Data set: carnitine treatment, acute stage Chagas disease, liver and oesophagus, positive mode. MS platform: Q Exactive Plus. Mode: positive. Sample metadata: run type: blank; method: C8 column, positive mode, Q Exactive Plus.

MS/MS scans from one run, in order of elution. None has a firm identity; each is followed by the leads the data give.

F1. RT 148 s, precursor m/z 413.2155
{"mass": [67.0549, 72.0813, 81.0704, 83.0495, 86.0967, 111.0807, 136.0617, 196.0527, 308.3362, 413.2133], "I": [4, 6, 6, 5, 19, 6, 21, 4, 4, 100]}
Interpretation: By mass alone: 136.0617 C5H6N5+, 111.0807 C7H11O+, 86.0967 C5H12N+, 83.0495 C5H7O+, 81.0704 C6H9+, 72.0813 C4H10N+, 67.0549 C5H7+. Formula: undetermined. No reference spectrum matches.

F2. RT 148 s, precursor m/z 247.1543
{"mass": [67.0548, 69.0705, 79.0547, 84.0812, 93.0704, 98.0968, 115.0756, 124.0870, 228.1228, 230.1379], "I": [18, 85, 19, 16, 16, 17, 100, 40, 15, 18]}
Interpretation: By mass alone: 124.0870 C6H10N3+, 115.0756 C6H11O2+, 98.0968 C6H12N+, 84.0812 C5H10N+, 69.0705 C5H9+, 67.0548 C5H7+. Formula: undetermined. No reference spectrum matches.

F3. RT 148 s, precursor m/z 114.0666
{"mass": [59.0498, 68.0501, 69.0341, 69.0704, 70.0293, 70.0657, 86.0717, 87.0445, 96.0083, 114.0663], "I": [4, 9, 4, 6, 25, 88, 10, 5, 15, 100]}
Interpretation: Ion C4H8N3O+, likely [M+H]+ of C4H7N3O; structure open.

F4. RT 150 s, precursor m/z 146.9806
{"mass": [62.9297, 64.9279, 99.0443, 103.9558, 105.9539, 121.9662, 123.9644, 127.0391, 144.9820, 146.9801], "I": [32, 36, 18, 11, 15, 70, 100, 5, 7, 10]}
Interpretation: Likely inorganic or metal-containing ion. Estimated probability 0.80.

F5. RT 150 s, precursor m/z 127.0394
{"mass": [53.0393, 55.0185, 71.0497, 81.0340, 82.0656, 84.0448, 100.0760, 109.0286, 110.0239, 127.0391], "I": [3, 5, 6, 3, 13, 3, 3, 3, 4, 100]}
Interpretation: Ion formula probably C6H7O3+.

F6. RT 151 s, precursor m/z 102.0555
{"mass": [56.9655, 57.0342, 58.0658, 60.0451, 70.0131, 79.0184, 84.0448, 85.0288, 88.0236, 102.0553], "I": [66, 11, 18, 16, 10, 35, 10, 100, 14, 28], "ann": ["", "C3H5O+ (loss of CH3NO)", "C3H8N+ (loss of CO2)", "C2H6NO+ (loss of C2H2O)", "", "", "C4H6NO+ (loss of H2O)", "C4H5O2+ (loss of NH3)", "", "precursor"]}
Interpretation: Ion formula probably C4H8NO2+. Estimated probability 0.67.

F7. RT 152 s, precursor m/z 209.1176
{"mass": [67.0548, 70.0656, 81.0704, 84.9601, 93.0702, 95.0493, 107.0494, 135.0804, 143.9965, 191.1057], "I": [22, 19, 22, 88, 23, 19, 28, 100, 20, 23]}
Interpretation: By mass alone: 135.0804 C9H11O+, 107.0494 C7H7O+, 95.0493 C6H7O+, 93.0702 C7H9+, 81.0704 C6H9+, 70.0656 C4H8N+, 67.0548 C5H7+. Formula: undetermined. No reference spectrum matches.

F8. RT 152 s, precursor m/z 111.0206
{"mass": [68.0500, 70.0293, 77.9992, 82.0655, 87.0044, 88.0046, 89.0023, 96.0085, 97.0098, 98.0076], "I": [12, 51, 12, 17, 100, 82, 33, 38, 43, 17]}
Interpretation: By mass alone: 96.0085 C4H2NO2+. Formula: undetermined. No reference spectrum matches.

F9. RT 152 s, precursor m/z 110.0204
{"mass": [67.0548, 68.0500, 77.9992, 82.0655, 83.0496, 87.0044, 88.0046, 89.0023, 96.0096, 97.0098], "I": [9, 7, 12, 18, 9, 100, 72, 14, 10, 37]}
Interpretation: Reads as magnesium adduct ion (MgC2H4N3O+). This scan alone may not settle the call. Estimated probability 0.89.

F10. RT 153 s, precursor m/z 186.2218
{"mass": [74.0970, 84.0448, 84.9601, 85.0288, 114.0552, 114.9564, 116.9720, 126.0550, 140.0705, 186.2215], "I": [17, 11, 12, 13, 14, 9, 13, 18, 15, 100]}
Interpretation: Ion formula probably C12H28N+. This scan alone may not settle the call.

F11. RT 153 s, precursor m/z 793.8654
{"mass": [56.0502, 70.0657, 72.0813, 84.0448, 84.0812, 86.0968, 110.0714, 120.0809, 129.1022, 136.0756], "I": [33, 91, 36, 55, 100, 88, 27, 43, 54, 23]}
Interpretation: By mass alone: 129.1022 C6H13N2O+, 120.0809 C8H10N+, 110.0714 C5H8N3+, 86.0968 C5H12N+, 84.0812 C5H10N+, 84.0448 C4H6NO+, 72.0813 C4H10N+, 70.0657 C4H8N+, 56.0502 C3H6N+. Formula: undetermined. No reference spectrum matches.

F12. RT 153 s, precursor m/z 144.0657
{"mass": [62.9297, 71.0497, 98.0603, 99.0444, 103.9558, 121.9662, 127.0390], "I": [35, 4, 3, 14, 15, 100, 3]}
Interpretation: Ion formula C6H10NO3+; adduct and structure open. This scan alone may not settle the call. Much of the strong signal is not assigned to this ion.

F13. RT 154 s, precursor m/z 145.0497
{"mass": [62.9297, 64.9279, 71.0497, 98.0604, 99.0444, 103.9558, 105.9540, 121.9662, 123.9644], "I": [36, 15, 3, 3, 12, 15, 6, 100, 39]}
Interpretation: Ion formula C6H9O4+; adduct and structure open. Much of the strong signal is not assigned to this ion.

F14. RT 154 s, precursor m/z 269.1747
{"mass": [57.0706, 67.0549, 69.0705, 79.0548, 81.0704, 93.0703, 95.0859, 107.0858, 136.0617, 269.1740], "I": [12, 24, 14, 14, 31, 22, 16, 11, 100, 17], "ann": ["C4H9+", "C5H7+", "C5H9+", "C6H7+", "C6H9+", "C7H9+", "C7H11+", "C8H11+", "", "precursor"]}
Interpretation: Ion formula C15H25O4+; adduct and structure open. Estimated probability 1.00.

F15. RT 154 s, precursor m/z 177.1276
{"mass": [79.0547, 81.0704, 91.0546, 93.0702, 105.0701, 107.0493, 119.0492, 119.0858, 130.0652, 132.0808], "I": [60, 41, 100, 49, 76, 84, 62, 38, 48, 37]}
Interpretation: By mass alone: 132.0808 C9H10N+, 119.0858 C9H11+, 107.0493 C7H7O+, 105.0701 C8H9+, 93.0702 C7H9+, 91.0546 C7H7+, 81.0704 C6H9+, 79.0547 C6H7+. Formula: undetermined. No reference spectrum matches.

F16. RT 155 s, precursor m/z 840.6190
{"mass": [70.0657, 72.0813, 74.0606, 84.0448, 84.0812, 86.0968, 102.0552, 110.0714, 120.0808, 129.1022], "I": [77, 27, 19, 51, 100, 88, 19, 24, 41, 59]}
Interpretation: By mass alone: 129.1022 C6H13N2O+, 120.0808 C8H10N+, 110.0714 C5H8N3+, 102.0552 C4H8NO2+, 86.0968 C5H12N+, 84.0812 C5H10N+, 84.0448 C4H6NO+, 74.0606 C3H8NO+, 72.0813 C4H10N+, 70.0657 C4H8N+. Formula: undetermined. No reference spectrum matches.

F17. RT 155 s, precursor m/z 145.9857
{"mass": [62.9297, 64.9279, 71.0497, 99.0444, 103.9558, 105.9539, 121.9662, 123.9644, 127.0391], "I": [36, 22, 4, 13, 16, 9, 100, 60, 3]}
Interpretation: Likely inorganic or metal-containing ion. Estimated probability 0.80.

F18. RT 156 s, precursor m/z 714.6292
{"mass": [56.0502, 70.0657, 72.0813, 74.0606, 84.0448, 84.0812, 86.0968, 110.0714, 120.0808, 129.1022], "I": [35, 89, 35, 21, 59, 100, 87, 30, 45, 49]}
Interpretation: By mass alone: 129.1022 C6H13N2O+, 120.0808 C8H10N+, 110.0714 C5H8N3+, 86.0968 C5H12N+, 84.0812 C5H10N+, 84.0448 C4H6NO+, 74.0606 C3H8NO+, 72.0813 C4H10N+, 70.0657 C4H8N+, 56.0502 C3H6N+. Formula: undetermined. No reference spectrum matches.

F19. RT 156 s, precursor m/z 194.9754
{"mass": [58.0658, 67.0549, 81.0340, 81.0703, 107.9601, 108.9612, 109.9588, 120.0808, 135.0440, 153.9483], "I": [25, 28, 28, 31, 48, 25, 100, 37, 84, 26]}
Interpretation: Likely inorganic or metal-containing ion. Estimated probability 0.80.

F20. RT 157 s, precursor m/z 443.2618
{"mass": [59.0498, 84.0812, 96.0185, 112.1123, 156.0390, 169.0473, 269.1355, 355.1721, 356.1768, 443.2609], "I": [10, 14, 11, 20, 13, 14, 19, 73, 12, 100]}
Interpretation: By mass alone: 112.1123 C7H14N+, 84.0812 C5H10N+, 59.0498 C3H7O+. Formula: undetermined. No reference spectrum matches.

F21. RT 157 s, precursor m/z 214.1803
{"mass": [55.0550, 61.0111, 67.0548, 69.0704, 81.0704, 83.0860, 95.0859, 109.1014, 161.1323, 191.1462], "I": [25, 22, 50, 32, 52, 23, 100, 21, 29, 20], "ann": ["C4H7+", "", "C5H7+", "C5H9+", "C6H9+", "C6H11+", "C7H11+", "C8H13+", "C12H17+ (loss of 2 H2O + NH3)", ""]}
Interpretation: Ion formula probably C12H24NO2+. Estimated probability 0.84.
Structure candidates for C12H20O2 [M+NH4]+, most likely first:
0.11 Dodec-2-en-1,5-olide, CCCCCCCC1CC=CC(=O)O1
0.07 5-(6-methylhept-5-en-2-yl)oxolan-2-one, CC(C)=CCCC(C)C1CCC(=O)O1
0.82 something else

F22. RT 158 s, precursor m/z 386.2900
{"mass": [55.0549, 71.0861, 81.0704, 93.0703, 99.0806, 107.0857, 111.0806, 125.0962, 203.1275, 308.2576], "I": [42, 48, 45, 52, 40, 56, 100, 44, 43, 78], "ann": ["C4H7+", "C5H11+", "C6H9+", "C7H9+", "C6H11O+", "C8H11+", "C7H11O+", "C8H13O+", "C10H19O4+", ""]}
Interpretation: Ion formula probably C21H40NO5+. Estimated probability 0.80.

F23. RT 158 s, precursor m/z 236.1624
{"mass": [57.0706, 67.0548, 69.0704, 81.0704, 84.0813, 91.0545, 93.0700, 95.0858, 105.0699, 236.1614], "I": [35, 34, 27, 46, 26, 30, 29, 33, 30, 100], "ann": ["C4H9+", "C5H7+", "C5H9+", "C6H9+", "C5H10N+", "C7H7+", "C7H9+", "C7H11+", "C8H9+", "precursor"]}
Interpretation: Ion formula probably C12H23NNaO2+. This ion alone may not settle the call. Estimated probability 0.87.

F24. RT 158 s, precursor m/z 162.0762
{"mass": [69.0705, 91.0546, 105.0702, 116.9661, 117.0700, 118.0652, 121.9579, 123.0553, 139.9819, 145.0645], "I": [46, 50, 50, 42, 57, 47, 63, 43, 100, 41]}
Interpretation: Ion formula probably C6H12NO4+. Much of the strong signal is not assigned to this ion.

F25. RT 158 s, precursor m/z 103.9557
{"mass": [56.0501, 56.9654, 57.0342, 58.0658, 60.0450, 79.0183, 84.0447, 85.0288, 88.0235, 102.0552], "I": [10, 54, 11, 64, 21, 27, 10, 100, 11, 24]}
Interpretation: Formula: undetermined. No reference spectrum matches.

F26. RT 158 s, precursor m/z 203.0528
{"mass": [60.0451, 84.0448, 86.0969, 97.0111, 109.0108, 125.0055, 185.0418, 186.0496, 187.0529, 203.0523], "I": [29, 5, 5, 7, 8, 33, 15, 56, 8, 100], "ann": ["", "", "", "C5H5S+", "C6H5S+ (loss of C6H6O)", "C6H5OS+ from *[S+]([O-])c1ccccc1", "C12H9S+ (loss of H2O)", "C12H10S+•", "", "precursor"]}
Interpretation: [M+H]+ of C12H10OS, probably Diphenylsulfoxide, [O-][S+](c1ccccc1)c1ccccc1. Estimated probability 0.77.
Structure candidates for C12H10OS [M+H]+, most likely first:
0.77 Diphenylsulfoxide, [O-][S+](c1ccccc1)c1ccccc1
0.23 something else

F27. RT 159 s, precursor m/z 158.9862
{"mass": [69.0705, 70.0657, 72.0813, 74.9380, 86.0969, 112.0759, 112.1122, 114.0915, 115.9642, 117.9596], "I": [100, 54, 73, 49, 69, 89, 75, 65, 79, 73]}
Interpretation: Likely inorganic or metal-containing ion. This scan alone may not settle the call. Estimated probability 0.78.

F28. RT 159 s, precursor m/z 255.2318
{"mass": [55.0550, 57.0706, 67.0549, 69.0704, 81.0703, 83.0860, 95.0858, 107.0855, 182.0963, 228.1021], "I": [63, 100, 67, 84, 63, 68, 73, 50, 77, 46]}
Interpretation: By mass alone: 95.0858 C7H11+, 83.0860 C6H11+, 81.0703 C6H9+, 69.0704 C5H9+, 67.0549 C5H7+, 57.0706 C4H9+. Formula: undetermined. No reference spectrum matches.

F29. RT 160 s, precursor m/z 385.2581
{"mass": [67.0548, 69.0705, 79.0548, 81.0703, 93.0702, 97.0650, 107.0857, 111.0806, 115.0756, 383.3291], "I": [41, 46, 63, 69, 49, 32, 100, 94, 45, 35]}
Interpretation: By mass alone: 115.0756 C6H11O2+, 111.0806 C7H11O+, 107.0857 C8H11+, 97.0650 C6H9O+, 93.0702 C7H9+, 81.0703 C6H9+, 79.0548 C6H7+, 69.0705 C5H9+, 67.0548 C5H7+. Formula: undetermined. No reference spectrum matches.

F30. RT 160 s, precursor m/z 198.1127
{"mass": [55.9351, 69.0704, 70.0656, 91.0546, 128.9507, 135.9453, 146.9611, 154.0862, 158.9611, 198.1122], "I": [51, 30, 33, 79, 79, 32, 44, 28, 39, 100], "ann": ["", "C5H9+", "C4H8N+", "C7H7+", "", "", "", "C8H12NO2+ (loss of C2H4O)", "", "precursor"]}
Interpretation: Ion formula C10H16NO3+; adduct and structure open. Estimated probability 0.99.

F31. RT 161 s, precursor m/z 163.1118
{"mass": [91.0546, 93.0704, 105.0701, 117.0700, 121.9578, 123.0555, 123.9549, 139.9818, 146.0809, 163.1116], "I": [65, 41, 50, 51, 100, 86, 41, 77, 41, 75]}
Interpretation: Neutral losses: C2H6O to 117.0700. By mass alone: 117.0700 C9H9+, 105.0701 C8H9+, 93.0704 C7H9+, 91.0546 C7H7+. Formula: undetermined. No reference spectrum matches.

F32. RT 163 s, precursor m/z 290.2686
{"mass": [56.0502, 57.0706, 58.0658, 74.0606, 88.0761, 93.0701, 122.0812, 242.2473, 288.2892, 290.2683], "I": [8, 11, 6, 10, 34, 5, 6, 35, 8, 100], "ann": ["C3H6N+", "C4H9+", "C3H8N+", "C3H8NO+", "C4H10NO+", "C7H9+", "C4H12NO3+", "", "", "precursor"]}
Interpretation: Ion C16H36NO3+, likely [M+H]+ of C16H35NO3; structure open. Class: Organonitrogen compounds. Estimated probability 0.84.
Structure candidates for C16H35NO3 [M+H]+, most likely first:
0.49 N,N-bis(2-hydroxyethyl)dodecan-1-amine oxide, CCCCCCCCCCCC[N+]([O-])(CCO)CCO
0.51 something else

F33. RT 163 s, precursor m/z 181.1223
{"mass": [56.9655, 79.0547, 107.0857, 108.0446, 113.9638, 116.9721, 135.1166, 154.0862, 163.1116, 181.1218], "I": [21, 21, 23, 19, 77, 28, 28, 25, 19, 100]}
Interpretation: Ion C11H17O2+, likely [M+H]+ of C11H16O2; structure open.

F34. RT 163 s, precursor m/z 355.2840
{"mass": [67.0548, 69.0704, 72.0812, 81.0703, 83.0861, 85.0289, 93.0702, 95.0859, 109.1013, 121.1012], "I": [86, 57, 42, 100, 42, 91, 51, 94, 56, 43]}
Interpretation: By mass alone: 109.1013 C8H13+, 95.0859 C7H11+, 93.0702 C7H9+, 85.0289 C4H5O2+, 83.0861 C6H11+, 81.0703 C6H9+, 72.0812 C4H10N+, 69.0704 C5H9+, 67.0548 C5H7+. Formula: undetermined. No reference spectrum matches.
